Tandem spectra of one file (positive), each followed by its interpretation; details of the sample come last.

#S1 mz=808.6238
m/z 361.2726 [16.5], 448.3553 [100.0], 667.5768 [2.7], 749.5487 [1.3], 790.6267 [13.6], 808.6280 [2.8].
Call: The ion is C47H87NO7P+. Class: Glycerophospholipids. A better scan would help confirm this. Estimated probability 0.97. Observed at 24.1 min.
Peak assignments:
  448.3553: C24H51NO4P+
  808.6280: precursor

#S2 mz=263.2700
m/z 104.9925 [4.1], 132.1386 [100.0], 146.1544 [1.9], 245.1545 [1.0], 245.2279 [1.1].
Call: Best ion formula, uncertain: C14H35N2O2+. Estimated probability 0.74. Observed at 25.2 min.
Peak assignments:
  132.1386: C7H18NO+

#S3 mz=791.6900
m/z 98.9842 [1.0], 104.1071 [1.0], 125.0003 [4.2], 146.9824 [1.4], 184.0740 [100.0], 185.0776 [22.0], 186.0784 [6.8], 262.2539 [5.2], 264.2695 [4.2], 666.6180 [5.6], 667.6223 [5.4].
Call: Best ion formula, uncertain: C45H94N2O6P+. What was isolated is the M+2 isotope of that ion. Estimated probability 0.52. Observed at 23.6 min.

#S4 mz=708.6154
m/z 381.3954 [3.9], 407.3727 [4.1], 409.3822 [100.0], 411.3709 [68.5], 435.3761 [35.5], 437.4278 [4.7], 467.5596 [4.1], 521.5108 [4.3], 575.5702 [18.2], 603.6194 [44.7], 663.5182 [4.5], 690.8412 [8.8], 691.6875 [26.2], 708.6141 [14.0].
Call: The ion is C43H82NO6+. A better scan would help confirm this. Some main peaks are unassigned, so the spectrum may be mixed. Observed at 24.9 min.

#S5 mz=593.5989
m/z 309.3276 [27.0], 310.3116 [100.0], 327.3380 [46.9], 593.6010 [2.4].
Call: Likely CCCCCCCCCCCCCCCCCC(=O)NCCNC(=O)CCCCCCCCCCCCCCCCC or a close isomer (C38H76N2O2, [M+H]+). Class: Fatty Acyls. Estimated probability 0.75. Observed at 23.9 min.
Peak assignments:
  309.3276: C20H41N2+
  310.3116: C20H40NO+
  327.3380: C20H43N2O+
  593.6010: precursor
Possible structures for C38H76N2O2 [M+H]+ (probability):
  CCCCCCCCCCCCCCCCCC(=O)NCCNC(=O)CCCCCCCCCCCCCCCCC: 0.75
  none of these: 0.25

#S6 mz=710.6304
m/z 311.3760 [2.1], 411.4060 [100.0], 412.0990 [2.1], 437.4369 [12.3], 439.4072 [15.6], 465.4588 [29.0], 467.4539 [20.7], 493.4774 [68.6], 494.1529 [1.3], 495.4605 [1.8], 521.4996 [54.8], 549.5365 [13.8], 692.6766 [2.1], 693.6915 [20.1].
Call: The ion is C43H84NO6+. A better scan would help confirm this. Observed at 25.3 min.

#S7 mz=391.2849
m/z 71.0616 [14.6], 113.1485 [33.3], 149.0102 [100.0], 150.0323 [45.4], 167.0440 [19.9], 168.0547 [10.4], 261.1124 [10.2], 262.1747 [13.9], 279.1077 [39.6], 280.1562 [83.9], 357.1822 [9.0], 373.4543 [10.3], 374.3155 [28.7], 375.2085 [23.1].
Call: Best ion formula, uncertain: C24H39O4+. A better scan would help confirm this. Some main peaks are unassigned, so the spectrum may be mixed. Observed at 24.8 min.

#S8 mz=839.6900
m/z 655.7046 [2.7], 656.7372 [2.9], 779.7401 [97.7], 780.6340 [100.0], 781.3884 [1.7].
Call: The ion is C47H95N2NaO6P+. What was isolated is the M+2 isotope of that ion. Observed at 24.2 min.

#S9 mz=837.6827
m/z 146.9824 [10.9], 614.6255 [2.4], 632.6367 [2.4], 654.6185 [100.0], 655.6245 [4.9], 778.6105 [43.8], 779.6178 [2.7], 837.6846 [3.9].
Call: Likely the lipid SM 42:1;O2 (C47H95N2O6P, [M+Na]+). Estimated probability 0.83. Observed at 24.3 min.
Peak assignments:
  146.9824: C2H5NaO4P+
  778.6105: C44H86NNaO6P+ loss of C3H9N
  837.6846: precursor

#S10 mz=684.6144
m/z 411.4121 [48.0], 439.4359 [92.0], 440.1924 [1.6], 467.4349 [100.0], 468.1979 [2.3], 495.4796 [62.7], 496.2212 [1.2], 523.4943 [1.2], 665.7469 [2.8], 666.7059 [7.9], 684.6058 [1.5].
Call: The ion is C41H82NO6+. Class: Glycerolipids. A better scan would help confirm this. Estimated probability 0.98. Observed at 25.2 min.
Peak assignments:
  495.4796: C32H63O3+

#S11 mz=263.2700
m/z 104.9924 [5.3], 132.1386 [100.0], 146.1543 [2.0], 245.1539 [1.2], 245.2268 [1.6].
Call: Best ion formula, uncertain: C14H35N2O2+. Estimated probability 0.74. Observed at 25.0 min.
Peak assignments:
  132.1386: C7H18NO+

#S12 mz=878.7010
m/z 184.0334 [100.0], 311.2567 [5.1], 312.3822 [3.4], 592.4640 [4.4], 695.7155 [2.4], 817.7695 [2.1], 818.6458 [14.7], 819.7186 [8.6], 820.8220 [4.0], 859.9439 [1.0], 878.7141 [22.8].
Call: Best ion formula, uncertain: C52H97NO7P+. A better scan would help confirm this. Some main peaks are unassigned, so the spectrum may be mixed. Observed at 24.0 min.

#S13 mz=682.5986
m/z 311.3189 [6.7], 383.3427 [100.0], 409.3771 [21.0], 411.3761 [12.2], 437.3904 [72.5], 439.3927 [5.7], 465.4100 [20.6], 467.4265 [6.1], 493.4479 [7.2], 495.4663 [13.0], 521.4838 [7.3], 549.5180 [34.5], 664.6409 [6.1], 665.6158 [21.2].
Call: Best ion formula, uncertain: C41H80NO6+. A better scan would help confirm this. Observed at 24.6 min.

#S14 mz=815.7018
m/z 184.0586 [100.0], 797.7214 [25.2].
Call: Best ion formula, uncertain: C47H96N2O6P+. Observed at 24.5 min.

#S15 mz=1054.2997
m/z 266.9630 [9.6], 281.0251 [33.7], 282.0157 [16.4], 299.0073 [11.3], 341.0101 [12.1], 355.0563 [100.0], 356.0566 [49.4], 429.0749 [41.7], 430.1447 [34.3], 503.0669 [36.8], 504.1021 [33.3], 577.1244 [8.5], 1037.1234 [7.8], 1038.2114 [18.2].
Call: Likely siloxane background ion. A better scan would help confirm this. Estimated probability 0.93. Observed at 25.1 min.

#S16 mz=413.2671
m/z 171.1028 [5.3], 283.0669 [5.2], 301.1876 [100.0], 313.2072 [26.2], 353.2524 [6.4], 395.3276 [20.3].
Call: Best ion formula, uncertain: C24H38NaO4+. This ion alone may not settle the call. Observed at 24.4 min.

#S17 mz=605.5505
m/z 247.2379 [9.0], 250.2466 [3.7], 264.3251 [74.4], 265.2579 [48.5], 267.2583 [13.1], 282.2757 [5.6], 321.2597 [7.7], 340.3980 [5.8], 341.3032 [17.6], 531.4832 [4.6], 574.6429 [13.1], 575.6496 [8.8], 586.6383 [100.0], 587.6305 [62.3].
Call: The ion is C39H73O4+. A better scan would help confirm this. Observed at 24.3 min.

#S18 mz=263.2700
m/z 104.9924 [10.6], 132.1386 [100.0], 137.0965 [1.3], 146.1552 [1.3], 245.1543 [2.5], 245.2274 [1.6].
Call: Best ion formula, uncertain: C14H35N2O2+. Estimated probability 0.74. Observed at 24.6 min.
Peak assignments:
  132.1386: C7H18NO+

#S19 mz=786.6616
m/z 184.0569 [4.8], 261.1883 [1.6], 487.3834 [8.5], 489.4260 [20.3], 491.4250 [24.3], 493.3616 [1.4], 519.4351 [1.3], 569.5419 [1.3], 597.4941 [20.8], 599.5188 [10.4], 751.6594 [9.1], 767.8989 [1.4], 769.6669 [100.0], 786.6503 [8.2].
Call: The ion is C49H88NO6+. A better scan would help confirm this. Some main peaks are unassigned, so the spectrum may be mixed. Observed at 25.1 min.

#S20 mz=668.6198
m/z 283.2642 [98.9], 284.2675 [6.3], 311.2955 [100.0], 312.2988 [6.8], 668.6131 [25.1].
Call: Best ion formula, uncertain: C41H82NO5+. Observed at 23.6 min.
Peak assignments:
  283.2642: C18H35O2+
  311.2955: C20H39O2+
  668.6131: precursor

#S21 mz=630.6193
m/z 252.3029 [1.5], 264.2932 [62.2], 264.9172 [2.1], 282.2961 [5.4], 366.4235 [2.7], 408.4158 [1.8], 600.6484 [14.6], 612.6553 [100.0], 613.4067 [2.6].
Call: The ion is C42H80NO2+. A better scan would help confirm this. Some main peaks are unassigned, so the spectrum may be mixed. Observed at 24.5 min.

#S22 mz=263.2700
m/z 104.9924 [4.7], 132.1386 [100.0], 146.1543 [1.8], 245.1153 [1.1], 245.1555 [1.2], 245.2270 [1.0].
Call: Best ion formula, uncertain: C14H35N2O2+. Estimated probability 0.74. Observed at 24.4 min.
Peak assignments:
  132.1386: C7H18NO+

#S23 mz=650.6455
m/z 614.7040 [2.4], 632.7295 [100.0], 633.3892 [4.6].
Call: Best ion formula, uncertain: C42H84NO3+. Some main peaks are unassigned, so the spectrum may be mixed. Observed at 25.3 min.

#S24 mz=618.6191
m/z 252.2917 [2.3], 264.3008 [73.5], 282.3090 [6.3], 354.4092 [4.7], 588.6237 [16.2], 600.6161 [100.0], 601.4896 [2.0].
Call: The ion is C41H80NO2+. A better scan would help confirm this. Observed at 24.9 min.

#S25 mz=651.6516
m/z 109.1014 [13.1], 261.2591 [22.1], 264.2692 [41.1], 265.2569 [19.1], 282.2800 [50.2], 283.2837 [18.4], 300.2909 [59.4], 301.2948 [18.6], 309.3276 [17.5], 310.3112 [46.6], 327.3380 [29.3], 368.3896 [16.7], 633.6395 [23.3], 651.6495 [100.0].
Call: Likely inorganic or metal-containing ion. A better scan would help confirm this. Estimated probability 0.78. Observed at 23.9 min.

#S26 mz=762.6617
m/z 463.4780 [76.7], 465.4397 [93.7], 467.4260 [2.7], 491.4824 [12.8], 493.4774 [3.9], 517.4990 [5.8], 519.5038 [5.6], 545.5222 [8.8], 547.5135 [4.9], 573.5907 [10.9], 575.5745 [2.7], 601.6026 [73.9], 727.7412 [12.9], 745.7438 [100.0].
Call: The ion is C47H88NO6+. A better scan would help confirm this. Observed at 25.5 min.

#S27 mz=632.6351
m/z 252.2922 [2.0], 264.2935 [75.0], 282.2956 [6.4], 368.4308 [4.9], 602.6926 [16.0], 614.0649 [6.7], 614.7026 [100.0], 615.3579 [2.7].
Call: The ion is C42H82NO2+. A better scan would help confirm this. Some main peaks are unassigned, so the spectrum may be mixed. Observed at 25.4 min.

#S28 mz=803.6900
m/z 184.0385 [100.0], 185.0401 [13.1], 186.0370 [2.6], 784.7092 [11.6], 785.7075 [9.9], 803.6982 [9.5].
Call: Best ion formula, uncertain: C46H94N2O6P+. What was isolated is the M+2 isotope of that ion. Observed at 23.9 min.

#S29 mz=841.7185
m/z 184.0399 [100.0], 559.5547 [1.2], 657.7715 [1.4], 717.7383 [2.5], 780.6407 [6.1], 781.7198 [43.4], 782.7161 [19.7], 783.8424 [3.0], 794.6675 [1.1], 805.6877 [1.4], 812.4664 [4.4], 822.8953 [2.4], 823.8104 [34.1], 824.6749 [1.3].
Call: Likely the lipid SM 44:2;O2 (C49H97N2O6P, [M+H]+). A better scan would help confirm this. Estimated probability 0.74. Observed at 24.4 min.
Peak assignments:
  184.0399: C11H6NO2+
  782.7161: C48H97NO4P+ loss of CHNO2

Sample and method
Organism: Homo sapiens
MS platform: LTQ Velos ETD
Sample: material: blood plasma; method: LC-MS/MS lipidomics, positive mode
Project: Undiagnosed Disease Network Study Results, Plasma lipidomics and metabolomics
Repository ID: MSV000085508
